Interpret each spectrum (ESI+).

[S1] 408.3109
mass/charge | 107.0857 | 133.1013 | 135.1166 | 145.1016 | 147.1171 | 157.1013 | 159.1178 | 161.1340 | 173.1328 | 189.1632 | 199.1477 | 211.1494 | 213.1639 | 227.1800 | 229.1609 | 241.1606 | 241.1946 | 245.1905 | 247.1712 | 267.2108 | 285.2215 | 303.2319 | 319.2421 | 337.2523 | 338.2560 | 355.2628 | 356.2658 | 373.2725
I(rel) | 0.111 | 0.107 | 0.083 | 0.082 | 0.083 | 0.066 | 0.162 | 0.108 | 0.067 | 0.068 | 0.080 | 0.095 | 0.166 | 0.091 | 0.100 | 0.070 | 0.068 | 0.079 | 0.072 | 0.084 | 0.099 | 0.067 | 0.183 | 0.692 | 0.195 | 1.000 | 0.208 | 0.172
ion | C8H11+ | C10H13+ | C10H15+ | C11H13+ | C11H15+ | C12H13+ | - | - | C13H17+ | C14H21+ | C15H19+ | - | C16H21+ | - | - | - | - | C17H25O+ | - | - | - | C20H31O2+ | C24H31+ | C24H33O+ | - | C24H35O2+ | - | C24H37O3+
What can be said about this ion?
[M+NH4]+ of C24H38O4; a weak lead is 7alpha-hydroxy-3-oxo-5beta-cholan-24-oate, CC(CCC(=O)O)C1CCC2C3C(O)CC4CC(=O)CCC4(C)C3CCC12C or something close to it. Observed at 3.3 min.
Ranked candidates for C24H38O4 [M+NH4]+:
0.40 7alpha-hydroxy-3-oxo-5beta-cholan-24-oate, CC(CCC(=O)O)C1CCC2C3C(O)CC4CC(=O)CCC4(C)C3CCC12C
0.24 12alpha-hydroxy-3-oxo-5beta-cholan-24-oate, CC(CCC(=O)O)C1CCC2C3CCC4CC(=O)CCC4(C)C3CC(O)C12C
0.06 3beta-Hydroxy-11-oxo-5beta-cholan-24-oic Acid, CC(CCC(=O)O)C1CCC2C3CCC4CC(O)CCC4(C)C3C(=O)CC12C
0.05 CC(CCC(=O)O)C1CCC2C3CC(=O)C4CC(O)CCC4(C)C3CCC12C
0.25 none of these

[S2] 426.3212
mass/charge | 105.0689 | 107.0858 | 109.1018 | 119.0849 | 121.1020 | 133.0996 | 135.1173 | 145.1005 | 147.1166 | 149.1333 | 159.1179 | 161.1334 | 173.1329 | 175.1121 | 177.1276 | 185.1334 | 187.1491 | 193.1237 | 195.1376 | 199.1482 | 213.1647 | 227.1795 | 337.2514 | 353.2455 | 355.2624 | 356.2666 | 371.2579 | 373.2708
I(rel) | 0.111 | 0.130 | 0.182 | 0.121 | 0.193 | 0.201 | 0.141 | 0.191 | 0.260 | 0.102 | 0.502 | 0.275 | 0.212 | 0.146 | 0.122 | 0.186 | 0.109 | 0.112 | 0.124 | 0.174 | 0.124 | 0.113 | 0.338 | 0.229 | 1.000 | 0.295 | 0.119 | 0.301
ion | C8H9+ | C8H11+ | C8H13+ | C9H11+ | C9H13+ | - | C10H15+ | C11H13+ | C11H15+ | C11H17+ | - | C12H17+ | C13H17+ | C12H15O+ | C12H17O+ | C14H17+ | - | - | C12H19O2+ | C15H19+ | C16H21+ | C17H23+ | C24H33O+ | - | C24H35O2+ | - | - | -
Which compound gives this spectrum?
[M+NH4]+ of C24H40O5, probably Muricholic acid, CC(CCC(=O)O)C1CCC2C3C(O)C(O)C4CC(O)CCC4(C)C3CCC12C. Observed at 2.6 min.
Ranked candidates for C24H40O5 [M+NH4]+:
0.71 Muricholic acid, CC(CCC(=O)O)C1CCC2C3C(O)C(O)C4CC(O)CCC4(C)C3CCC12C
0.05 CC(CCC(=O)O)C1CCC2C3C(O)CC4CC(O)CCC4(C)C3C(O)CC12C
0.24 none of these

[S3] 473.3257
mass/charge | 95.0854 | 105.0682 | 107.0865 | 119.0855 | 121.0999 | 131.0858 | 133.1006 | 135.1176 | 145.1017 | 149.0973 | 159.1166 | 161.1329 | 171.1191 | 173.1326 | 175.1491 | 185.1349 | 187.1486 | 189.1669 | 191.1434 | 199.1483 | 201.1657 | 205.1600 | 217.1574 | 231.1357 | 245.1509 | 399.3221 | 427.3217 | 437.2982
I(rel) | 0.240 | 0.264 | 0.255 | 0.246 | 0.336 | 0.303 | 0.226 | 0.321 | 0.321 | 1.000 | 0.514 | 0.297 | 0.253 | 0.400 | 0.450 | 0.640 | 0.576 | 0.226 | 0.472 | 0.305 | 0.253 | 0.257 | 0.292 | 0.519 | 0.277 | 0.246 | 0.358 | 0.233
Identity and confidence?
Ion formula C29H45O5+; adduct and structure open. This scan alone may not settle the call. Observed at 2.7 min.

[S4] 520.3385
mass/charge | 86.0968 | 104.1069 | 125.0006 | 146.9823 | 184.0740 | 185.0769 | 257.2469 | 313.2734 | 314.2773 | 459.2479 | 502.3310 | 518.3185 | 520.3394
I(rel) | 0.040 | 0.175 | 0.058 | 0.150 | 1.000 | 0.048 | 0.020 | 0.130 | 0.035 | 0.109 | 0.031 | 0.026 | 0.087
ion | - | C5H14NO+ | C2H6O4P+ | - | C5H15NO4P+ | - | - | C19H37O3+ | - | - | - | - | C26H51NO7P+ (precursor)
Best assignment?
A weak lead: LPC 18:2, C26H50NO7P, [M+H]+. Observed at 3.5 min.

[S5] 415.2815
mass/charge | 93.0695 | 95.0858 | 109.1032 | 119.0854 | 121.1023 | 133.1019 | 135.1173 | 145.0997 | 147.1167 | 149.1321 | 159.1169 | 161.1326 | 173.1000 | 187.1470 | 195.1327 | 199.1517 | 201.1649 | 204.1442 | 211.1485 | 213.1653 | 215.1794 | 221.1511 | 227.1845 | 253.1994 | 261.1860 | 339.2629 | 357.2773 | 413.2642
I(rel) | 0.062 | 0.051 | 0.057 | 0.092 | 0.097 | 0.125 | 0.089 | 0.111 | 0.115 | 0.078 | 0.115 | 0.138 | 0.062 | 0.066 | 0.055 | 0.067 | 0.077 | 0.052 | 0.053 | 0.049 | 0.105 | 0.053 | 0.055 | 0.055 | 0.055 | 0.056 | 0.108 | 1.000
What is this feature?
Ion formula C24H40NaO4+; adduct and structure open. Observed at 3.0 min.

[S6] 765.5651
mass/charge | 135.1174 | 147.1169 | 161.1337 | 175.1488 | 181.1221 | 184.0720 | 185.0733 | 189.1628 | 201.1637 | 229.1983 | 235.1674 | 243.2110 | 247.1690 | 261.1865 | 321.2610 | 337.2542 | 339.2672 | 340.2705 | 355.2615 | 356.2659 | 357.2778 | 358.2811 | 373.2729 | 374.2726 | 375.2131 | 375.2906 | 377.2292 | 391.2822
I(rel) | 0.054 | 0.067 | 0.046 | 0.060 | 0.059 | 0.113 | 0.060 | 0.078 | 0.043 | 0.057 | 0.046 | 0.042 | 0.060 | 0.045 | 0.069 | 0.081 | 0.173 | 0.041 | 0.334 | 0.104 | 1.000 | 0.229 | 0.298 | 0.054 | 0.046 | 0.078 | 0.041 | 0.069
ion | C10H15+ | C11H15+ | - | C13H19+ | C11H17O2+ | C9H12O4+• | - | C14H21+ | C15H21+ | - | - | C18H27+ | C16H23O2+ | - | - | C24H33O+ | C24H35O+ | - | C24H35O2+ | - | C24H37O2+ | - | C24H37O3+ | - | - | C24H39O3+ | - | C24H39O4+
Identity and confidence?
Tentative composition C48H77O7+. Observed at 2.9 min.

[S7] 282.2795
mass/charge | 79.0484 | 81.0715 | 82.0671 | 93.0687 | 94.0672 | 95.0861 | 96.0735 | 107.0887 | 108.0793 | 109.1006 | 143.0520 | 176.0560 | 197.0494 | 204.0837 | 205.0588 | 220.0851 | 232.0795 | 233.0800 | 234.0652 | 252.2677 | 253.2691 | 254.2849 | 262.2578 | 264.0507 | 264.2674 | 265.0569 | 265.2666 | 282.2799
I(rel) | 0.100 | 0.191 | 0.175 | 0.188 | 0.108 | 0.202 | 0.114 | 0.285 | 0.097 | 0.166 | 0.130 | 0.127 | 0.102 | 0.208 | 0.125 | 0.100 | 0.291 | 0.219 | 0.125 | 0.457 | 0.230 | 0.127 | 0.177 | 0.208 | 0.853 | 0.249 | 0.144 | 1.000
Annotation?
Tentative composition C18H36NO+. Some main peaks are unassigned, so the spectrum may be mixed. Observed at 3.3 min.

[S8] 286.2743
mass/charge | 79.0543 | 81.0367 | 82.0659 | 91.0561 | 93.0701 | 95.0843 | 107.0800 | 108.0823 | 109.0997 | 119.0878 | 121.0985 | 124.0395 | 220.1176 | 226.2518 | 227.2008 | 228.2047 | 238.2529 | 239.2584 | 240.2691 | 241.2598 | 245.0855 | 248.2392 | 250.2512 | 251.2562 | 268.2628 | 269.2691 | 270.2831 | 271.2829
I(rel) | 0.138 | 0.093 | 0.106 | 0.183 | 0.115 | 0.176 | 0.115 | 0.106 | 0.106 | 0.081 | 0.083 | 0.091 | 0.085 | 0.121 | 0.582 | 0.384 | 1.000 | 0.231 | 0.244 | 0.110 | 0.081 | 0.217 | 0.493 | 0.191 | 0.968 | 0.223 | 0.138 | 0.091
ion | C6H7+ | - | C5H8N+ | - | C7H9+ | - | - | - | - | - | - | - | - | C15H32N+ | C14H27O2+ | - | C16H32N+ | - | C16H34N+ | - | - | - | - | - | C17H34NO+ | - | - | -
What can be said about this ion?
Likely formula C17H35NO2 ([M+H]+, ion C17H36NO2+). Observed at 3.0 min.

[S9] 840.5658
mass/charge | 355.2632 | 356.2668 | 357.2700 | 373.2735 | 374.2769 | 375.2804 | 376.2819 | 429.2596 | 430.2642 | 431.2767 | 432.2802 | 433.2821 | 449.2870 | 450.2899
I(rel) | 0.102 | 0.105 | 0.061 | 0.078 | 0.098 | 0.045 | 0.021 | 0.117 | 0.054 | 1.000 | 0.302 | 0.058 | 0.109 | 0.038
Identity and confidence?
Ion formula C48H80NaO10+; adduct and structure open. What was isolated is the M+1 isotope of that ion. Observed at 2.7 min.

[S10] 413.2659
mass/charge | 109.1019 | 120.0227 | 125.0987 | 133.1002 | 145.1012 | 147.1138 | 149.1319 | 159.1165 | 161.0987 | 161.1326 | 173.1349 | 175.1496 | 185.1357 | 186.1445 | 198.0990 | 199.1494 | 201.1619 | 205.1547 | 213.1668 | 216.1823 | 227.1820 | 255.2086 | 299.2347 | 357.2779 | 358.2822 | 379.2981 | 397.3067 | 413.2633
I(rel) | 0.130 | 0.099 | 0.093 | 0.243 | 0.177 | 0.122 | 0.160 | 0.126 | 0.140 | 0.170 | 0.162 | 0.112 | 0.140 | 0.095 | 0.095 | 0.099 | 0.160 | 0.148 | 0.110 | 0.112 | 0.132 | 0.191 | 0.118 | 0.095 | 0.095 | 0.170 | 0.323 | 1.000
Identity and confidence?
By mass alone: 161.1326 C12H17+, 159.1165 C12H15+, 149.1319 C11H17+, 145.1012 C11H13+, 109.1019 C8H13+. Observed at 3.0 min.

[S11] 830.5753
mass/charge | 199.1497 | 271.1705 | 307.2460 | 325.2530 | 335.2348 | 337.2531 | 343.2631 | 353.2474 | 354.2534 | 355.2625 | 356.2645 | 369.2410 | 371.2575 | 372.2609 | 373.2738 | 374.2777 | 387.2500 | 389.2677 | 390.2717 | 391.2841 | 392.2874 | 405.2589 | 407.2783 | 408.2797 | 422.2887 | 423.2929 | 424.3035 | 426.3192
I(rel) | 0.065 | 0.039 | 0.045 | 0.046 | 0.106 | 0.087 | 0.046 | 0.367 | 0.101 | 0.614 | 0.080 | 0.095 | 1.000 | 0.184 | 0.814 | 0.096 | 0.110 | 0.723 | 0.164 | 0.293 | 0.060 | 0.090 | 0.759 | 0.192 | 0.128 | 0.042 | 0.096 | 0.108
ion | - | - | - | C23H33O+ | - | C24H33O+ | C23H35O2+ | C24H33O2+ | - | C24H35O2+ | - | C24H33O3+ | C24H35O3+ | - | C24H37O3+ | - | - | C24H37O4+ | - | C24H39O4+ | - | C31H33+ | C24H39O5+ | - | C24H40NO5+ | - | - | C24H44NO5+
Identity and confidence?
Tentative composition C48H80NO10+. Another ion of the same compound would help confirm this. Observed at 2.5 min.

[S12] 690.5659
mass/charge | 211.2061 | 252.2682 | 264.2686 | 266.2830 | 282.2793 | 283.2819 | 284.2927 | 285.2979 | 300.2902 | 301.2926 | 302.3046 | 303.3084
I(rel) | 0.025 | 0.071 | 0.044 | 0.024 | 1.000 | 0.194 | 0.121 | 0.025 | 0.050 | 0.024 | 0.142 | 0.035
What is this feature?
Candidate ion formulas, none certain: C42H76NO6+ 0.78. Under C42H76NO6+: fragment formulas: 302.3046 C18H40NO2+, 300.2902 C18H38NO2+, 282.2793 C18H36NO+, 264.2686 C18H34N+, 252.2682 C17H34N+. Observed at 3.3 min.

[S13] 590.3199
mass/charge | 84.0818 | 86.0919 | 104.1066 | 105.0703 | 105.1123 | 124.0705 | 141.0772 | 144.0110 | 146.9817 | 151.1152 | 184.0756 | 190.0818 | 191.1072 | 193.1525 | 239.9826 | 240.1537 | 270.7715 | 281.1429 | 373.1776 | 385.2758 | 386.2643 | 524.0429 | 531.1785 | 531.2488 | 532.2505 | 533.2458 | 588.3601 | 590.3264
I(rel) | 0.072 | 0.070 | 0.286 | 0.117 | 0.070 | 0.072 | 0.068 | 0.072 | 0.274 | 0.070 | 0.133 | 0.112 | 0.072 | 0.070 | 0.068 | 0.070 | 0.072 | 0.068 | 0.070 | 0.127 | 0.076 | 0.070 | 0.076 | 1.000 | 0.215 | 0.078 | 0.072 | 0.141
ion | - | - | C5H14NO+ | C8H9+ | - | - | - | - | C2H5NaO4P+ | - | C12H10NO+ | - | C12H15O2+ | - | - | - | - | - | C18H30O6P+ | - | - | - | - | C27H41NaO7P+ | - | - | - | C30H50NNaO7P+ (precursor)
Identity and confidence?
Likely the lipid LPC 22:6 (C30H50NO7P, [M+Na]+). Observed at 3.4 min.

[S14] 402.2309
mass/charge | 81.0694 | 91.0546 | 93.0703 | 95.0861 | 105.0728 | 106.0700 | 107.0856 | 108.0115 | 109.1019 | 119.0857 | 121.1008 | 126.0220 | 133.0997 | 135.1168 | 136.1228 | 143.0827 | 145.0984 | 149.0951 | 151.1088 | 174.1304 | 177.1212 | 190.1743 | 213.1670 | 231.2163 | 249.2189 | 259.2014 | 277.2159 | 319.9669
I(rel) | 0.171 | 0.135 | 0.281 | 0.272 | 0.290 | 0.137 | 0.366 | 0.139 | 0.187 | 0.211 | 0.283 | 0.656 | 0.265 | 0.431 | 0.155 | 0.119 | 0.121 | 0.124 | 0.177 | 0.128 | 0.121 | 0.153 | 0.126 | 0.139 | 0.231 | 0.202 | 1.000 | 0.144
ion | C6H9+ | C7H7+ | C7H9+ | C7H11+ | C5H13S+ | - | C8H11+ | C2H6NO2S+ | C8H13+ | C9H11+ | C9H13+ | C2H8NO3S+ | - | C10H15+ | - | - | - | C10H13O+ | - | C9H20NS+ | - | - | C13H25S+ | - | - | - | C18H29O2+ | -
Identity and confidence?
A weak lead: FA 18:3;O amide of taurine, C20H35NO5S, [M+H]+. This scan alone may not settle the call. Observed at 2.8 min.

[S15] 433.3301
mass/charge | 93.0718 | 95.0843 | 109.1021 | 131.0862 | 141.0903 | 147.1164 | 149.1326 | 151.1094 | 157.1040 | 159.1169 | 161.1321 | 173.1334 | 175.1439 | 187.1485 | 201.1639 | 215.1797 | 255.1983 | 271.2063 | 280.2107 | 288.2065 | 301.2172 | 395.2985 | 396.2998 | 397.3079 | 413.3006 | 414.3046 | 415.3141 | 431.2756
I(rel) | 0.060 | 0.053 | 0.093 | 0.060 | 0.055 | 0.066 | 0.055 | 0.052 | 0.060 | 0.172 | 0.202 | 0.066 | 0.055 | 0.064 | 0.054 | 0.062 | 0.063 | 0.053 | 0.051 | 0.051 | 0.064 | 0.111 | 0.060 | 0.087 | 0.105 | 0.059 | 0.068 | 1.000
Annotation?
Ion formula C27H45O4+; adduct and structure open. Some main peaks are unassigned, so the spectrum may be mixed. Observed at 2.6 min.

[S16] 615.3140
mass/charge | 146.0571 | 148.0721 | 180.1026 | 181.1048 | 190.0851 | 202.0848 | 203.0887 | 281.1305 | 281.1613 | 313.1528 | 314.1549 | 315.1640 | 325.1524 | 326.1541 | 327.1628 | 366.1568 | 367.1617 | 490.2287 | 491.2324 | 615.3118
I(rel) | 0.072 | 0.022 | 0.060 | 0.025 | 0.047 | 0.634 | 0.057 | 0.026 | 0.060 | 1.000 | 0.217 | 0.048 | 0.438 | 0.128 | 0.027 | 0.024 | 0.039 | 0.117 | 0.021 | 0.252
ion | C7H9NNaO+ | - | C10H14NO2+ | - | - | - | - | - | - | C16H22N2NaO3+ | - | C11H24N4NaO5+ | C17H22N2NaO3+ | - | - | - | - | C26H33N3NaO5+ | - | C33H44N4NaO6+ (precursor)
Annotation?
[M+Na]+ of C33H44N4O6, probably Urobilinogen, CCC1=C(C)C(Cc2[nH]c(Cc3[nH]c(CC4NC(=O)C(C)=C4CC)c(C)c3CCC(=O)O)c(CCC(=O)O)c2C)NC1=O. Observed at 2.7 min.
Ranked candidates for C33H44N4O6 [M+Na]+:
0.72 Urobilinogen, CCC1=C(C)C(Cc2[nH]c(Cc3[nH]c(CC4NC(=O)C(C)=C4CC)c(C)c3CCC(=O)O)c(CCC(=O)O)c2C)NC1=O
0.08 CCC1=C(C)C(Cc2[nH]c(Cc3[nH]c(CC4NC(=O)C(CC)=C4C)c(C)c3CCC(=O)O)c(CCC(=O)O)c2C)NC1=O
0.20 none of these

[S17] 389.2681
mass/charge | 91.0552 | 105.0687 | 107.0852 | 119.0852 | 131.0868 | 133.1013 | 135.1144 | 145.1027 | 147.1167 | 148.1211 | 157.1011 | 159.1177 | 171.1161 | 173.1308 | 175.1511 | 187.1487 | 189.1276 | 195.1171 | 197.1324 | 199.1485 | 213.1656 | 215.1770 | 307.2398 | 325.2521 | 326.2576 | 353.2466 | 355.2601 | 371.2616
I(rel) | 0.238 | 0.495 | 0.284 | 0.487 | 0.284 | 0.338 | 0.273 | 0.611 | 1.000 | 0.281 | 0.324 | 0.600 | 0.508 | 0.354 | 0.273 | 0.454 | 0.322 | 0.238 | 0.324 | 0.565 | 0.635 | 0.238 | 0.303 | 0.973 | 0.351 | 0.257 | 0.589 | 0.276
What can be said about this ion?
[M+H]+ of C24H36O4; best candidate, uncertain: 3,12-Diketocholanic acid, CC(CCC(=O)O)C1CCC2C3CCC4CC(=O)CCC4(C)C3CC(=O)C12C. Observed at 3.1 min.

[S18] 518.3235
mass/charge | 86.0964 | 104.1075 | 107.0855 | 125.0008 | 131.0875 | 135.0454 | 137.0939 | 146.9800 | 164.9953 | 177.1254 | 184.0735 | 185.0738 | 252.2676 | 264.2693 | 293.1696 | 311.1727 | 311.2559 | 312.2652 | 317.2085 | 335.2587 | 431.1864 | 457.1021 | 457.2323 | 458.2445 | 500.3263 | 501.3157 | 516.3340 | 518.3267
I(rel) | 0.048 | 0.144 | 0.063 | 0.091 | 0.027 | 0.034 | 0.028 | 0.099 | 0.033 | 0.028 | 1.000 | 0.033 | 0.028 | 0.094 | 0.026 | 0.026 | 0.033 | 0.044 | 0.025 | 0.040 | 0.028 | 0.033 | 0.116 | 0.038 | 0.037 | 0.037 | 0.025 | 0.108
ion | C5H12N+ | C5H14NO+ | C8H11+ | C2H6O4P+ | - | - | - | - | - | - | C5H15NO4P+ | - | - | C18H34N+ | - | - | - | - | - | - | - | - | - | - | - | - | - | C26H49NO7P+ (precursor)
Which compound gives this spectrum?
Likely the lipid LPC 18:3 (C26H48NO7P, [M+H]+). Observed at 3.1 min.

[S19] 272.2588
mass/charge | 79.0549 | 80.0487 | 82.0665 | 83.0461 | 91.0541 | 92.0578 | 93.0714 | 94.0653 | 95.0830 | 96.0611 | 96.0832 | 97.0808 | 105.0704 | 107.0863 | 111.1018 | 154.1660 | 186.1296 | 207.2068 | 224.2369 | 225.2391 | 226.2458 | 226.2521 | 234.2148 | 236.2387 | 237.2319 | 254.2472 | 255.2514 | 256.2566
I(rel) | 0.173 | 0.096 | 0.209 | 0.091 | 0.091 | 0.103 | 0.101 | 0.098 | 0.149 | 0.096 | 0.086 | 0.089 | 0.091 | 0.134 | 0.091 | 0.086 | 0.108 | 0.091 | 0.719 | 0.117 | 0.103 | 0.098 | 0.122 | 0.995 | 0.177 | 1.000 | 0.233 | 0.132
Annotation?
Likely formula C16H33NO2 ([M+H]+, ion C16H34NO2+). Observed at 2.8 min.

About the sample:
Sample origin: Mus musculus
Acquired on: impact
Sample: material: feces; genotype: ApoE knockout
Dataset: ApoE-Knockout Mice Hypoxia Antibiotics
Keywords: Fecal, Mouse, Hypoxia
Accession: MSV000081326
